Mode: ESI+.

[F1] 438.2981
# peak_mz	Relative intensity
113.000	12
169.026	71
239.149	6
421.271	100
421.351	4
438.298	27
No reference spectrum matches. Formula candidates: C21H45NO6P+, score 0.80. Under C21H45NO6P+: peaks explained: 421.271 C21H42O6P+, 169.026 C4H10O5P+, 113.000 CH6O4P+. Precursor loses NH3 to 421.271. RT 197 s.

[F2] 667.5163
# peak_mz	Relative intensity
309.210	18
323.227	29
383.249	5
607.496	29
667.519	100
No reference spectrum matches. Formula candidates: C38H72N2O5P+, score 0.24. Precursor loses C2H4O2 to 607.496. RT 189 s.

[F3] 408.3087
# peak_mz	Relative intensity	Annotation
149.024	100	C8H5O3+
167.034	16	C8H7O4+
221.175	13	C11H25O4+ (loss of C13H17N)
250.178	15
266.173	5
279.160	11	C16H23O4+ (loss of C8H19N)
362.303	4	C23H40NO2+ (loss of CH2O2)
391.285	60	C24H39O4+ (loss of NH3)
408.309	16	precursor
Likely formula C24H38O4 ([M+NH4]+, ion C24H42NO4+). Class: Benzene and substituted derivatives. RT 196 s.
Ranked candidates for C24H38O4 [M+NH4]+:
- Bis(2-ethylhexyl) terephthalate, CCCCC(CC)COC(=O)c1ccc(C(=O)OCC(CC)CCCC)cc1, p=30%
- bis(2-ethylhexyl) benzene-1,3-dicarboxylate, CCCCC(CC)COC(=O)c1cccc(C(=O)OCC(CC)CCCC)c1, p=9%
- dioctyl benzene-1,4-dicarboxylate, CCCCCCCCOC(=O)c1ccc(C(=O)OCCCCCCCC)cc1, p=6%
- bis(6-methylheptyl) benzene-1,3-dicarboxylate, CC(C)CCCCCOC(=O)c1cccc(C(=O)OCCCCCC(C)C)c1, p=4%
- dioctyl benzene-1,3-dicarboxylate, CCCCCCCCOC(=O)c1cccc(C(=O)OCCCCCCCC)c1, p=4%
- none of these, p=47%

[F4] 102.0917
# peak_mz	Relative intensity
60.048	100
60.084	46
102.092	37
Tentative composition C5H12NO+. RT 187 s.

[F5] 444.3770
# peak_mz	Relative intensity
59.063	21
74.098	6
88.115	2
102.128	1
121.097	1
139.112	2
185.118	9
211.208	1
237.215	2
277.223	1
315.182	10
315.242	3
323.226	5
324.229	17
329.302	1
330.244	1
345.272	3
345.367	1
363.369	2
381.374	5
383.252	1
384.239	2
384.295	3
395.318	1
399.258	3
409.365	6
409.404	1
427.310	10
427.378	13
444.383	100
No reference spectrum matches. Formula: undetermined. By mass alone: 121.097 C4H13N2O2+, 102.128 C6H16N+, 74.098 C4H12N+. RT 198 s.

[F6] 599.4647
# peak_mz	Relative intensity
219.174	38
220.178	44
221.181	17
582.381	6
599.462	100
Tentative composition C36H64NaO5+. This ion alone may not settle the call. RT 191 s.

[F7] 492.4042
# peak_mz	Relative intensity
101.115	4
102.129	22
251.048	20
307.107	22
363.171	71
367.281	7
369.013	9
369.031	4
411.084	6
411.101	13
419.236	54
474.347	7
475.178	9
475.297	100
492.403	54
Tentative composition C28H55NNaO4+. This ion alone may not settle the call. Much of the strong signal is not assigned to this ion. RT 186 s.

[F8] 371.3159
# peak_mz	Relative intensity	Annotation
57.072	6
71.087	6
83.052	5
88.113	15
101.060	20	C5H9O2+
111.045	34	C6H7O2+
129.055	100	C6H9O3+
147.067	29
241.180	20	C14H25O3+ (loss of C8H18O)
259.193	28
371.317	97	precursor
Ion formula C22H43O4+; adduct and structure open. This scan alone may not settle the call. RT 200 s.

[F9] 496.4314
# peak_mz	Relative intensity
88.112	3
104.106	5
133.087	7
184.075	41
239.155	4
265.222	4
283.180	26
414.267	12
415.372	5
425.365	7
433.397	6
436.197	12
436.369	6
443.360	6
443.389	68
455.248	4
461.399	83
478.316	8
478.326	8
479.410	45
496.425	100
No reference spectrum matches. Formula: undetermined. By mass alone: 133.087 C6H13O3+, 104.106 C5H14NO+. RT 186 s.

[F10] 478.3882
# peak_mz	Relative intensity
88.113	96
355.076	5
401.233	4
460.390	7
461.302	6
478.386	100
Tentative composition C29H52NO4+. This scan alone may not settle the call. RT 186 s.

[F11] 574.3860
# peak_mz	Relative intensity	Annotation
104.107	2	C5H14NO+
277.215	1
279.233	1	C18H31O2+
369.333	2
515.310	29	C25H49NaO7P+ (loss of C3H9N)
539.445	1
556.437	2
557.455	8
574.383	100	precursor
Likely formula C28H58NO7P ([M+Na]+, ion C28H58NNaO7P+). Class: Glycerophospholipids. RT 193 s.

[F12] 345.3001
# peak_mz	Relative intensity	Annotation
253.252	19	C17H33O+ (loss of C3H8O3)
271.263	7	C17H35O2+ (loss of C3H6O2)
327.289	100	C20H39O3+ (loss of H2O)
328.080	16
345.299	35	precursor
A weak lead: MG 17:0, C20H40O4, [M+H]+. RT 185 s.

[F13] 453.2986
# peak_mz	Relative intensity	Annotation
327.288	100	C20H39O3+ (loss of C2H7O4P)
368.284	8
435.288	61	C22H44O6P+ (loss of H2O)
435.383	5
Likely formula C22H45O7P ([M+H]+, ion C22H46O7P+). RT 190 s.
Ranked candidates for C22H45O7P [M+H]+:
- CCCCCCCCCCCCCCCCC(=O)OCC(O)COP(=O)(OC)OC (in silico), p=15%
- none of these, p=85%

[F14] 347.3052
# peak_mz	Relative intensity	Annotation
57.077	10
81.073	5
95.086	9	C7H11+
98.985	8
253.249	9
254.255	6
255.271	9
264.126	9
279.097	9
312.942	5
329.296	100	C22H37N2+ (loss of H2O)
330.007	30
347.300	59
Tentative composition C22H39N2O+. RT 190 s.

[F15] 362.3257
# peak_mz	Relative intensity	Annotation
57.072	4
253.253	25	C17H33O+ (loss of C3H11NO3)
271.264	6	C17H35O2+ (loss of C3H9NO2)
327.290	100	C20H39O3+ (loss of H2O + NH3)
345.300	55	C20H41O4+ (loss of NH3)
362.326	15	precursor
Likely the lipid MG 17:0 (C20H40O4, [M+NH4]+). RT 185 s.

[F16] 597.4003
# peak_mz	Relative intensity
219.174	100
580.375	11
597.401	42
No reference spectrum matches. Formula candidates: C34H53N4O5+, score 0.38. Precursor loses NH3 to 580.375. RT 189 s.

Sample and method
Run type: pooled QC
Method: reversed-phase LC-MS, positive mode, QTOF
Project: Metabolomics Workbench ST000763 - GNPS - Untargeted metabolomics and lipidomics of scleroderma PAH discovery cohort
